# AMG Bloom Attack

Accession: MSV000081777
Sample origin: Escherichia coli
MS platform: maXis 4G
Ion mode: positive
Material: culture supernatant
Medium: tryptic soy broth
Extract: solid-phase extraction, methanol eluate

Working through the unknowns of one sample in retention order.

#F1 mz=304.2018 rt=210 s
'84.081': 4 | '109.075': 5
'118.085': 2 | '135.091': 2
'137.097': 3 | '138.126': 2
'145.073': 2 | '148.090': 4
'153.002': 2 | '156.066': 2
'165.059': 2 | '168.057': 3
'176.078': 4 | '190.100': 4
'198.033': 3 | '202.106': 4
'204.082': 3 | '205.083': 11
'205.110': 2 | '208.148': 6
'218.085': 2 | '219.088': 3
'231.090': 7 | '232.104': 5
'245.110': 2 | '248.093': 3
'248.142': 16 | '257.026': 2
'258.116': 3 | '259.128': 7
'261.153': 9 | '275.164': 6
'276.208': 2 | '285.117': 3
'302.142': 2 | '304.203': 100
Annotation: Ion formula probably C17H26N3O2+. This scan alone may not settle the call.

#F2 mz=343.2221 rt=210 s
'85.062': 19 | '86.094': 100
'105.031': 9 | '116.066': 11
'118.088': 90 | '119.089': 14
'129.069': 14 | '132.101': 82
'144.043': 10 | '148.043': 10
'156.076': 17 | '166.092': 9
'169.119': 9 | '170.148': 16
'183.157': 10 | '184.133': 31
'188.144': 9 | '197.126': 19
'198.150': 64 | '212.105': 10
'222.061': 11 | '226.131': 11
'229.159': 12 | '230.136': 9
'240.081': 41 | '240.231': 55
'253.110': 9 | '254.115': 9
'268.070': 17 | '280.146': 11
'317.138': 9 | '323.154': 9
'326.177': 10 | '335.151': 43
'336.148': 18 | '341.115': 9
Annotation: Ion formula probably C17H31N2O5+. This scan alone may not settle the call.

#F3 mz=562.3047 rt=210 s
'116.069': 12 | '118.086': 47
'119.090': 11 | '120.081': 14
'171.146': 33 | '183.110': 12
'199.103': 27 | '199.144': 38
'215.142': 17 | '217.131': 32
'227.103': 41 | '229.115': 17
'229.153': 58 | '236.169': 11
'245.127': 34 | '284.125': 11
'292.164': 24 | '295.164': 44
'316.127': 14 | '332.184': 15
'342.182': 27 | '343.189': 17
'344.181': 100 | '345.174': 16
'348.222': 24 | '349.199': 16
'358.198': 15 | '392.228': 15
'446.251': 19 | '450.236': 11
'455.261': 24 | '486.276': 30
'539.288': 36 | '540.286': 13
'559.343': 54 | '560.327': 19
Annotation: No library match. No confident formula. Low-mass fragments fit 118.086 C5H12NO2+, 116.069 C5H10NO2+.

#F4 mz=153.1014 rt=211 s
'80.050': 5 C5H6N+ (C3H7NO lost) | '81.068': 5 C6H9+ (C2H4N2O lost)
'94.064': 5 C6H8N+ (C2H5NO lost) | '96.043': 5 C5H6NO+ (C3H7N lost)
'97.981': 3 | '108.069': 5
'110.060': 4 C6H8NO+ (C2H5N lost) | '110.085': 5
'111.077': 3 | '120.066': 4
'122.084': 5 | '123.060': 7
'123.091': 20 C7H11N2+ (CH2O lost) | '126.054': 5
'126.111': 3 | '129.024': 3
'129.062': 5 | '133.985': 4
'134.086': 4 | '135.090': 41 C8H11N2+ (H2O lost)
'136.097': 7 | '139.050': 5
'140.980': 3 | '150.078': 4
'150.952': 5 | '153.103': 100 C8H13N2O+ precursor
Annotation: Ion formula probably C8H13N2O+. (p = 0.60)

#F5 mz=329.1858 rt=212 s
'94.027': 5 C5H4NO+ | '96.044': 2
'118.069': 2 | '120.079': 10 C8H10N+
'125.071': 2 | '130.063': 4
'131.000': 2 | '144.081': 4
'146.060': 2 | '147.074': 2
'148.075': 100 C9H10NO+ | '149.078': 11
'151.055': 2 | '156.137': 2
'161.071': 2 | '175.082': 2
'182.100': 2 | '186.174': 2
'188.060': 2 | '189.116': 2
'205.122': 3 | '208.097': 73 C11H14NO3+
'209.098': 8 | '217.106': 2
'232.077': 3 | '244.094': 2
'248.149': 2 | '250.131': 2
'256.984': 2 | '270.114': 2
'283.140': 2 | '303.188': 2
'306.156': 2 | '308.065': 2
'327.204': 2 | '329.187': 90 C19H25N2O3+ precursor
Annotation: Ion formula probably C19H25N2O3+. (p = 0.67)

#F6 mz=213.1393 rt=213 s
'79.048': 1 | '81.073': 2
'82.049': 1 | '86.096': 1
'87.098': 1 | '96.068': 1
'101.983': 1 | '105.070': 1
'108.085': 1 | '109.075': 1
'113.056': 1 | '114.088': 1
'115.096': 1 | '121.074': 12 C7H9N2+ (C7H8 lost)
'122.083': 58 | '123.087': 4
'130.069': 1 | '135.089': 1
'150.056': 1 | '153.053': 1
'155.065': 1 | '156.078': 2
'161.128': 1 | '172.088': 1
'180.076': 1 | '181.078': 2
'184.149': 1 | '185.071': 1
'185.106': 1 | '195.098': 1
'196.115': 2 | '197.117': 2
'198.109': 2 | '211.146': 2
'213.139': 100 C14H17N2+ precursor
Annotation: Ion C14H17N2+, likely [M+H]+ of C14H16N2; structure open. This scan alone may not settle the call. (p = 0.87)

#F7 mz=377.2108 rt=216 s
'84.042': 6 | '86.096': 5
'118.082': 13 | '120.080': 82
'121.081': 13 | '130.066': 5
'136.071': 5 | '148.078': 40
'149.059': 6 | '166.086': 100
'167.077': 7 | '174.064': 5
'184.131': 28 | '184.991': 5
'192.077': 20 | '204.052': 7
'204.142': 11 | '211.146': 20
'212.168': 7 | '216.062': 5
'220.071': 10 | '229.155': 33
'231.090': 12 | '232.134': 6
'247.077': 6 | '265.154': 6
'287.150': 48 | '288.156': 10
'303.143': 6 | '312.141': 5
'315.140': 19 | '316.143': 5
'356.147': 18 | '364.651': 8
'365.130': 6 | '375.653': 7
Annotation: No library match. No confident formula. Low-mass fragments fit 120.080 C8H10N+, 86.096 C5H12N+.

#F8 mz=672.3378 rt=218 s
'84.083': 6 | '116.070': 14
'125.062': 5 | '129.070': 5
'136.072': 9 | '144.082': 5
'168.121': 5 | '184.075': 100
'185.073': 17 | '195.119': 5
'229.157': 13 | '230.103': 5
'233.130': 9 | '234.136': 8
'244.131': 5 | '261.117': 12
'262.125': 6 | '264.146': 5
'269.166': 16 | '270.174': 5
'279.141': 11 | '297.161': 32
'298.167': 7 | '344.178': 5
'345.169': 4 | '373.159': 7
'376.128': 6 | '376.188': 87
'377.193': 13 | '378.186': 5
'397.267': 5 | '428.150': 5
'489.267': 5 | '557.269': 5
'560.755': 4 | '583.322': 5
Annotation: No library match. No confident formula. Low-mass fragments fit 129.070 C10H9+, 116.070 C5H10NO2+.

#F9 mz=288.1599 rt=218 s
'85.038': 10 | '86.062': 13
'86.082': 12 | '86.101': 8
'103.068': 8 | '104.056': 8
'105.939': 6 | '110.069': 31
'116.071': 13 C5H10NO2+ | '117.074': 11
'121.014': 8 | '129.071': 17 C10H9+
'143.087': 8 | '144.081': 8 C10H10N+
'145.066': 8 C10H9O+ | '147.092': 8
'155.083': 9 C12H11+ | '157.087': 9
'172.112': 10 C12H14N+ | '174.085': 8
'178.138': 6 | '183.147': 9
'186.091': 17 C12H12NO+ | '197.097': 10 C14H13O+ (C3H9NO2 lost)
'200.110': 10 | '215.162': 6
'217.053': 7 | '223.149': 16
'233.104': 7 | '242.153': 100 C16H20NO+ (CH2O2 lost)
'249.083': 7 | '251.157': 14
'274.042': 6 | '278.061': 10
'286.283': 7 | '288.159': 24 C17H22NO3+ precursor
Annotation: Ion C17H22NO3+, likely [M+H]+ of C17H21NO3; structure open. (p = 0.74)

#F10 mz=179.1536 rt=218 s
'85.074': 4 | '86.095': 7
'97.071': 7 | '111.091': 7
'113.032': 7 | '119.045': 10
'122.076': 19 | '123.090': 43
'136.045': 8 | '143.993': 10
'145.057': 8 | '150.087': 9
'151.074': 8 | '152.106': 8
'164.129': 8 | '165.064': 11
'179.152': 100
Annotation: Composition C11H19N2+; not identified further. This scan alone may not settle the call.

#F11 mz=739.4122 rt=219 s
'103.053': 4 C8H7+ | '116.070': 5 C5H10NO2+
'120.076': 8 C3H10N3O2+ | '144.105': 5
'183.148': 15 C10H19N2O+ | '188.043': 8
'198.096': 4 | '206.055': 14 C9H8N3O3+
'211.146': 13 C16H19+ | '213.123': 5 C10H17N2O3+
'229.154': 100 C11H21N2O3+ | '230.114': 7
'230.158': 19 | '244.126': 10
'245.110': 8 | '273.134': 44
'274.141': 8 | '279.172': 5
'301.128': 24 | '307.159': 4
'314.166': 5 | '319.217': 6
'398.180': 25 | '399.187': 6
'439.291': 20 | '439.353': 4
'440.298': 5 | '440.338': 5
'479.306': 5 | '496.729': 4
'511.264': 18 | '512.274': 5
'727.326': 5 | '736.321': 5
'737.365': 6 | '739.420': 6
Annotation: Ion C37H55N8O8+, likely [M+H]+ of C37H54N8O8; structure open. (p = 0.79)

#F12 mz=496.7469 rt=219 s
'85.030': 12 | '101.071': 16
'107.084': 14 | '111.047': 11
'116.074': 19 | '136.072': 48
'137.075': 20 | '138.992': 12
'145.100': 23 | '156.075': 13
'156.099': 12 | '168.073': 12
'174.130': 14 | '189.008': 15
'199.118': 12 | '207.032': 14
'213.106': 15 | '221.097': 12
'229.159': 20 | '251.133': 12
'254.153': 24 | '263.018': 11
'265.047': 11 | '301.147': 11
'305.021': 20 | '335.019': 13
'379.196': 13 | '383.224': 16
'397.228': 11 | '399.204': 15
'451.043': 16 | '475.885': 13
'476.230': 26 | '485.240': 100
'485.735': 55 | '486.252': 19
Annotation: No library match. No confident formula. Low-mass fragments fit 101.071 C4H9N2O+, 85.030 C4H5O2+.

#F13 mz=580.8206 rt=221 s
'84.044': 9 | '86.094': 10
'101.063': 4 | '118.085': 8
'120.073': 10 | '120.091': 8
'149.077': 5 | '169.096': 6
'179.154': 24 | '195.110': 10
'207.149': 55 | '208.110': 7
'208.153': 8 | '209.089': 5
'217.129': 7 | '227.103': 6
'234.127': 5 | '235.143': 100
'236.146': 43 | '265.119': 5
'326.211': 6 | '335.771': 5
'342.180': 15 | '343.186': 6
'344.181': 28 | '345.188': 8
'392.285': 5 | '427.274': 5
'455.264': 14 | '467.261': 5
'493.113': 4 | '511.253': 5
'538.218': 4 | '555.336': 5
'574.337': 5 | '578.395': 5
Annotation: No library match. No confident formula. Low-mass fragments fit 118.085 C5H12NO2+, 84.044 C4H6NO+.

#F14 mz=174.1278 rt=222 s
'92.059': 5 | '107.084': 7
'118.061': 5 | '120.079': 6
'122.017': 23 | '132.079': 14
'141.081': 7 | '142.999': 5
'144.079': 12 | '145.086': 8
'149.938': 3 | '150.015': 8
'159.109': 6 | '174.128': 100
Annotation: Ion C12H16N+, likely [M+H]+ of C12H15N; structure open.

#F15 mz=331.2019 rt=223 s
'94.028': 7 C5H4NO+ | '98.983': 79
'117.065': 7 C4H9N2O2+ | '118.063': 10
'122.091': 7 | '130.064': 59 C9H8N+
'131.066': 9 | '132.078': 10
'134.083': 8 | '136.109': 12
'137.016': 12 | '138.078': 9
'143.074': 12 | '144.085': 7
'146.060': 48 C9H8NO+ | '149.058': 15 C9H9O2+
'159.093': 57 | '160.096': 8
'170.070': 8 | '175.006': 7
'176.999': 14 | '177.989': 6
'188.069': 100 C11H10NO2+ | '189.080': 10
'205.098': 71 | '207.048': 9
'220.134': 7 C13H18NO2+ | '241.014': 7
'252.997': 10 | '256.135': 7
'262.107': 7 | '279.089': 7
'285.195': 13 C18H25N2O+ (CH2O2 lost) | '286.205': 9
'314.174': 7 C19H24NO3+ (NH3 lost) | '329.155': 7
Annotation: [M+H]+ of C19H26N2O3; probably Trp-C8:0, CCCCCCCC(=O)NC(Cc1c[nH]c2ccccc12)C(=O)O or a near isomer. Likely class: Carboxylic acids and derivatives. (p = 0.75).
Structure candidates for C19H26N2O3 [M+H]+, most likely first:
- Trp-C8:0, CCCCCCCC(=O)NC(Cc1c[nH]c2ccccc12)C(=O)O: 0.31
- CCC(CC(=O)NC(Cc1c[nH]c2ccccc12)C(=O)O)C(C)C: 0.08
- 3-(1H-indol-3-yl)-2-(2-propylpentanoylamino)propanoic acid, CCCC(CCC)C(=O)NC(Cc1c[nH]c2ccccc12)C(=O)O: 0.06
- CC(C)CC(C)CC(=O)NC(Cc1c[nH]c2ccccc12)C(=O)O: 0.05
- none of these: 0.50

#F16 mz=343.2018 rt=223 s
'77.004': 5 | '80.973': 5
'83.063': 8 | '98.985': 10
'105.032': 7 C7H5O+ | '120.076': 5
'129.060': 5 | '132.047': 7
'134.016': 6 | '148.076': 100 C9H10NO+
'149.074': 10 | '152.104': 7
'162.093': 6 | '166.088': 6
'169.105': 6 | '174.990': 17
'193.095': 7 C10H13N2O2+ | '195.114': 6 C15H15+
'208.097': 34 C11H14NO3+ | '209.095': 6 C15H13O+
'210.116': 6 | '213.006': 6
'213.088': 6 C14H13O2+ | '216.138': 15 C14H18NO+
'222.112': 44 C12H16NO3+ | '229.158': 10 C16H21O+
'243.150': 9 C15H19N2O+ | '289.078': 8
'293.117': 8 | '294.115': 7
'297.010': 6 | '303.118': 8
'307.184': 6 | '319.153': 6
'341.261': 6 | '343.203': 86 C20H27N2O3+ precursor
Annotation: Ion formula probably C20H27N2O3+. (p = 0.62)
